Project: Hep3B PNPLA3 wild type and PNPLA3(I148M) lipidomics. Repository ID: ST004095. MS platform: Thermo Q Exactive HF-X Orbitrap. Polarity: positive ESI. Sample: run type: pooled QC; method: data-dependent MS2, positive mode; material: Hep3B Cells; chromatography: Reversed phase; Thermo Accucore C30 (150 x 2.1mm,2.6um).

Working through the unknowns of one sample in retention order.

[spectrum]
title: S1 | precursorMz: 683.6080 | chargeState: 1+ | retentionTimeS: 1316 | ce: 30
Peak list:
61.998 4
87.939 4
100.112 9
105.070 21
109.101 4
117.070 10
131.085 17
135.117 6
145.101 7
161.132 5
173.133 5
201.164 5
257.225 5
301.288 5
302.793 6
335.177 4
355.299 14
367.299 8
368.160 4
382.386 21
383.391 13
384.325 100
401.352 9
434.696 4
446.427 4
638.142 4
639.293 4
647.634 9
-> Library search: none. Formula: undetermined.

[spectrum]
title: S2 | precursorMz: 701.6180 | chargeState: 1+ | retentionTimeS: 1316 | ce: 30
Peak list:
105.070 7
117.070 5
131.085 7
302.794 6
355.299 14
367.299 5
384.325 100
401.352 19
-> Ion formula probably C44H81N2O4+. Likely class: Fatty Acyls.
Peaks: 105.070 C8H9+; 117.070 C9H9+; 131.085 C10H11+
Candidates for C44H80N2O4 [M+H]+, with the chance of each: CCCCCCC(O)CCCCCCCCCCC(=O)NCc1cccc(CNC(=O)CCCCCCCCCCC(O)CCCCCC)c1, p=0.51; none of these, p=0.49

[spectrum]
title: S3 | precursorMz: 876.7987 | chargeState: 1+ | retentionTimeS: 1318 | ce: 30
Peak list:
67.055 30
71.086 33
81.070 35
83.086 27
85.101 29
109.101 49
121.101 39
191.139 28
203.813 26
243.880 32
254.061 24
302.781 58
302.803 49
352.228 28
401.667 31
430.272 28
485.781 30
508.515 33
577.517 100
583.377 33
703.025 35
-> Ion formula probably C55H106NO6+. This scan alone may not settle the call.

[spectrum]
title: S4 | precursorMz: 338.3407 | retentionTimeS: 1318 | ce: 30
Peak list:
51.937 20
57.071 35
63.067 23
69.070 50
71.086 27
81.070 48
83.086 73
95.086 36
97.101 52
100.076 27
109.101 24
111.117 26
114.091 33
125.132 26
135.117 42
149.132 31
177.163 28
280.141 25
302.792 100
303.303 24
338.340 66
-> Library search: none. Formula: undetermined.

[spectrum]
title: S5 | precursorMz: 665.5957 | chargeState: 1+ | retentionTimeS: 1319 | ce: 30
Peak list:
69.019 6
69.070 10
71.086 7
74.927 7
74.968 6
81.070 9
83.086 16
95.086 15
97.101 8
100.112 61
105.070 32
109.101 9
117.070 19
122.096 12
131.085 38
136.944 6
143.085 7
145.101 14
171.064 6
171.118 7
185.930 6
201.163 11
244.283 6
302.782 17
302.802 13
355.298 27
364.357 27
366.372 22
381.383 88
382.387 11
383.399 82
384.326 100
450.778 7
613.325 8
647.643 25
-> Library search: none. Formula: undetermined.

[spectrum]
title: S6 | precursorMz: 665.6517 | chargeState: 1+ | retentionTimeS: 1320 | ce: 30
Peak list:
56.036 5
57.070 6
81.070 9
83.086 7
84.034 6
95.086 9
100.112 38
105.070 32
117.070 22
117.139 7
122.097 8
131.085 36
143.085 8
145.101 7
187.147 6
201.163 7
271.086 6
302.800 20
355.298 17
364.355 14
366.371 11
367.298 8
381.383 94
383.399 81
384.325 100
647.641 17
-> Ion formula probably C42H85N2O3+. The spectrum may be mixed.

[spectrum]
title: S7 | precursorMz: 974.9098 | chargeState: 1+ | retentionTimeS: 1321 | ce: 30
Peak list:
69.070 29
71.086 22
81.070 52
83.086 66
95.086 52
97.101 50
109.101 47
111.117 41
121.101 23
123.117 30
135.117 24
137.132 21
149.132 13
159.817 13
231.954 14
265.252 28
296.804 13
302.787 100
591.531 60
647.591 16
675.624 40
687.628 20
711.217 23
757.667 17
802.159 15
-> Composition C62H120NO6+; not identified further. Likely class: Glycerolipids.
Peaks: 69.070 C5H9+; 71.086 C5H11+; 81.070 C6H9+; 83.086 C6H11+; 95.086 C7H11+; 97.101 C7H13+; 109.101 C8H13+; 111.117 C8H15+; 121.101 C9H13+; 123.117 C9H15+; 135.117 C10H15+; 137.132 C10H17+; 149.132 C11H17+

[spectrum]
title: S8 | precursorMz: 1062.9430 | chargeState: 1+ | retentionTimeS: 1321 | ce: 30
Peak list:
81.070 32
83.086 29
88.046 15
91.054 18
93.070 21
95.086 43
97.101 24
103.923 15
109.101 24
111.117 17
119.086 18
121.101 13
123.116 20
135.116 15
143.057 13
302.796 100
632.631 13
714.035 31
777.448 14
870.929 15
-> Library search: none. Formula: undetermined.

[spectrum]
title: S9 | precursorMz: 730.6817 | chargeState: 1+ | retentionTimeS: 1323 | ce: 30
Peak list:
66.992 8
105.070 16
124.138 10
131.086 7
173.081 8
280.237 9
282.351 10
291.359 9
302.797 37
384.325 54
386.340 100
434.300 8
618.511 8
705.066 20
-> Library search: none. Formula: undetermined.

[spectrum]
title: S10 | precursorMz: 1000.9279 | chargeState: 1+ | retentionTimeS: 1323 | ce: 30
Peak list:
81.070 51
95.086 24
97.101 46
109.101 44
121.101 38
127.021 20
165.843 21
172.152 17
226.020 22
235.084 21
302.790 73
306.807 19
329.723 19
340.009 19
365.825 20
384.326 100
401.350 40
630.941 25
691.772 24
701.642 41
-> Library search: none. Formula: undetermined.

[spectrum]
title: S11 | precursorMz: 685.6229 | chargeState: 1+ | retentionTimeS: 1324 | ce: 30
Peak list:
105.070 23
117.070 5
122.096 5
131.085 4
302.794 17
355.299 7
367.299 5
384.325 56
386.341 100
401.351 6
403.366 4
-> Ion formula probably C44H81N2O3+.

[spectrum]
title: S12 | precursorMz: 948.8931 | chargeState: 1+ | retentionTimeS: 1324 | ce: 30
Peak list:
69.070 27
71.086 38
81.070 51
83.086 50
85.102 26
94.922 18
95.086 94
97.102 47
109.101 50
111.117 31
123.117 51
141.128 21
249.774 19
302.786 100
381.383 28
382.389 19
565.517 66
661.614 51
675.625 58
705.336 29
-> Composition C60H118NO6+; not identified further. Likely class: Glycerolipids.
Peaks: 69.070 C5H9+; 71.086 C5H11+; 81.070 C6H9+; 83.086 C6H11+; 85.102 C6H13+; 95.086 C7H11+; 97.102 C7H13+; 109.101 C8H13+; 111.117 C8H15+; 123.117 C9H15+; 141.128 C9H17O+; 661.614 C43H81O4+

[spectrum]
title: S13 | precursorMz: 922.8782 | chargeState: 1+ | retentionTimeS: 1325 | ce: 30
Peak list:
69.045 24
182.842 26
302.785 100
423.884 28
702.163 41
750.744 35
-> Ion formula probably C58H116NO6+. Some main peaks are unassigned, so the spectrum may be mixed.

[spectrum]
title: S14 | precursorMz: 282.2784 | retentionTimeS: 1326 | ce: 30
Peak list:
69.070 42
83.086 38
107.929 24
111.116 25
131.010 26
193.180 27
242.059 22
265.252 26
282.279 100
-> Ion formula probably C18H36NO+.
Peaks: 69.070 C5H9+; 83.086 C6H11+; 111.116 C8H15+; 265.252 C18H33O+; 282.279 C18H36NO+ precursor

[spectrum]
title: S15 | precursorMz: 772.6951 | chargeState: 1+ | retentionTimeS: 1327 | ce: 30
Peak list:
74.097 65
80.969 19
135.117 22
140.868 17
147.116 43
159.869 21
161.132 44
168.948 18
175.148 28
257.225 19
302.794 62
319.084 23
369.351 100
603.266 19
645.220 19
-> Composition C53H90NO2+; not identified further.

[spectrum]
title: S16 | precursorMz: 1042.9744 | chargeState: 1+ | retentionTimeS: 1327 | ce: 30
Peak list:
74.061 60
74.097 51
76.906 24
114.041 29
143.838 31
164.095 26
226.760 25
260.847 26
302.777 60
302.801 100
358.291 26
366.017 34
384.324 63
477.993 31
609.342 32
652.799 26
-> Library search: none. Formula: undetermined.
